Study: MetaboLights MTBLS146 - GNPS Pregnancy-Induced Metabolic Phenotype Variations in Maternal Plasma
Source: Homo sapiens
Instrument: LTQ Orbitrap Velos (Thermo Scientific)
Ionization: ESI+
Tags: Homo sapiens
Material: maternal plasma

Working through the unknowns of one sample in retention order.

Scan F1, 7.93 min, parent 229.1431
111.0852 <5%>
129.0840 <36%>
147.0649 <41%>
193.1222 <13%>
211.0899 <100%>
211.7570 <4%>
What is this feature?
Ion formula C12H21O4+; adduct and structure open. A better scan would help confirm this. Much of the strong signal is not assigned to this ion.

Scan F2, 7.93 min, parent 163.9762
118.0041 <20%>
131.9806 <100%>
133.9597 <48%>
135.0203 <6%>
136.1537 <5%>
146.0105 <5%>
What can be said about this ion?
Reads as inorganic or metal-containing ion. A better scan would help confirm this. Confidence 0.75.

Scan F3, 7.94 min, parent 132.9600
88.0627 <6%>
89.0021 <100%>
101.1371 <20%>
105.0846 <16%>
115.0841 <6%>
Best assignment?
Reads as inorganic or metal-containing ion. A better scan would help confirm this. Confidence 0.78.

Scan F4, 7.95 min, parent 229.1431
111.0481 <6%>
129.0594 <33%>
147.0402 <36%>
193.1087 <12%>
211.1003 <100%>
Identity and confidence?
Tentative composition C12H21O4+. A better scan would help confirm this. Much of the strong signal is not assigned to this ion.

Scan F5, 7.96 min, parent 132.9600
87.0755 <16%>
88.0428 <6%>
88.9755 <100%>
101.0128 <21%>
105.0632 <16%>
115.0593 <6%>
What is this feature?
Reads as inorganic or metal-containing ion. A better scan would help confirm this. Confidence 0.78.

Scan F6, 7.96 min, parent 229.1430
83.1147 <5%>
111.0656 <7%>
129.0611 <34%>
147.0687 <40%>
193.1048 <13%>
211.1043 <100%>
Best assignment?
Tentative composition C12H21O4+. A better scan would help confirm this. Much of the strong signal is not assigned to this ion.

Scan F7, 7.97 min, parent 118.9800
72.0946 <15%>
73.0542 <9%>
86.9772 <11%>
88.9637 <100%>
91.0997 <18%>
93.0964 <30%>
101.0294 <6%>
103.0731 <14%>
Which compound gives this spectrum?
Reads as inorganic or metal-containing ion. A better scan would help confirm this. Confidence 0.78.

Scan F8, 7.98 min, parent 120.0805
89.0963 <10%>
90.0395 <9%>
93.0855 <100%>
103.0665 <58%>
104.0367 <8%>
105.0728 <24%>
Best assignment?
Tentative composition C8H10N+. A better scan would help confirm this. Much of the strong signal is not assigned to this ion.

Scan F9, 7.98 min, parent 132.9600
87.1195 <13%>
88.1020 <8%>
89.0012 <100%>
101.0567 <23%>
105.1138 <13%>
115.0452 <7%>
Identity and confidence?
Reads as inorganic or metal-containing ion. A better scan would help confirm this. Confidence 0.78.

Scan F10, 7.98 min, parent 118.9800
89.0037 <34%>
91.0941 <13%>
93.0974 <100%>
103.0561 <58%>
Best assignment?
Reads as inorganic or metal-containing ion. A better scan would help confirm this. Confidence 0.78.

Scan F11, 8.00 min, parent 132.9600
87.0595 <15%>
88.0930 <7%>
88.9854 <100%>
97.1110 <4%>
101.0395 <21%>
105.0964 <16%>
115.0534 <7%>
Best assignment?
Reads as inorganic or metal-containing ion. A better scan would help confirm this. Confidence 0.78.

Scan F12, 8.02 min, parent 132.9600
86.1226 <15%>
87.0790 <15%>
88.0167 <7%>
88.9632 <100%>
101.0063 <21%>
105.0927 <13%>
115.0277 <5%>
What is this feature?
Reads as inorganic or metal-containing ion. A better scan would help confirm this. Confidence 0.78.

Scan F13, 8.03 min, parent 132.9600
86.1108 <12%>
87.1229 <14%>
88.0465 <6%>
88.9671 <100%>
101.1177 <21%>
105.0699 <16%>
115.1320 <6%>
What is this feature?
Reads as inorganic or metal-containing ion. A better scan would help confirm this. Confidence 0.78.

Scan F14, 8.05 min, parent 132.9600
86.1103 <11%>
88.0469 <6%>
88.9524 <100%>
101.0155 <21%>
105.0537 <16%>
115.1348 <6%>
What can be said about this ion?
Reads as inorganic or metal-containing ion. A better scan would help confirm this. Confidence 0.78.

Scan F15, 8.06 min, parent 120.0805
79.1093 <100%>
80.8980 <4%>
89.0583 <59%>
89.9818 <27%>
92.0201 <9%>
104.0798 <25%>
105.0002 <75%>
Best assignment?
Tentative composition C8H10N+. A better scan would help confirm this. Much of the strong signal is not assigned to this ion.

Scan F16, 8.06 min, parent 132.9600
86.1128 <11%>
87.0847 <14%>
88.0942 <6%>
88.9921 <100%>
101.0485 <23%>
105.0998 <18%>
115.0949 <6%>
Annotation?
Reads as inorganic or metal-containing ion. A better scan would help confirm this. Confidence 0.78.

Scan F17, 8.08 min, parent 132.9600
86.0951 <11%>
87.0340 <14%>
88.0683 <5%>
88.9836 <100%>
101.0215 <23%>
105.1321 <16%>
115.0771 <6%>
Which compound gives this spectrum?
Reads as inorganic or metal-containing ion. A better scan would help confirm this. Confidence 0.78.

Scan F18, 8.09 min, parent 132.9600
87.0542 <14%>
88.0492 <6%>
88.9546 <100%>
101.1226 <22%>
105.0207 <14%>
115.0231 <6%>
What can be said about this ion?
Reads as inorganic or metal-containing ion. A better scan would help confirm this. Confidence 0.78.

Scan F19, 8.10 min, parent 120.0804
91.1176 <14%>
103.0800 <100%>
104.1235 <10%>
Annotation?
Tentative composition C8H10N+. A better scan would help confirm this. Much of the strong signal is not assigned to this ion.

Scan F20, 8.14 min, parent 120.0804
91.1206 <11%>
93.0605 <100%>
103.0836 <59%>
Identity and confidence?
Tentative composition C8H10N+. A better scan would help confirm this. Much of the strong signal is not assigned to this ion.

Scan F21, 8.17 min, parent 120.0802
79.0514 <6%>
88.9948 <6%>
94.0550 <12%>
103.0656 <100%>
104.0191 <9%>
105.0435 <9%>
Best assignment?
Tentative composition C8H10N+. A better scan would help confirm this. Much of the strong signal is not assigned to this ion.

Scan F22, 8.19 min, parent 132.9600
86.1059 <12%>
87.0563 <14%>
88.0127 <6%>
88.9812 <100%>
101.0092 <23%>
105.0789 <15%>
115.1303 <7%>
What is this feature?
Reads as inorganic or metal-containing ion. A better scan would help confirm this. Confidence 0.78.

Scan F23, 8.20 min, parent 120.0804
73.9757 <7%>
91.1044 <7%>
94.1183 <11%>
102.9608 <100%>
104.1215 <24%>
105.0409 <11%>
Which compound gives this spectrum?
Tentative composition C8H10N+. A better scan would help confirm this. Much of the strong signal is not assigned to this ion.

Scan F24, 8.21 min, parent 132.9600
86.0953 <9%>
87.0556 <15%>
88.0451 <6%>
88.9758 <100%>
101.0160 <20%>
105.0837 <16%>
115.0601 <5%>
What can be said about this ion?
Reads as inorganic or metal-containing ion. A better scan would help confirm this. Confidence 0.78.

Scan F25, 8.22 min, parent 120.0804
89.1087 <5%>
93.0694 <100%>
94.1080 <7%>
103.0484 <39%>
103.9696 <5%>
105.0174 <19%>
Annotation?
Tentative composition C8H10N+. A better scan would help confirm this. Confidence 0.79.
Fragment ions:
  93.0694 C7H9+ (HCN lost)
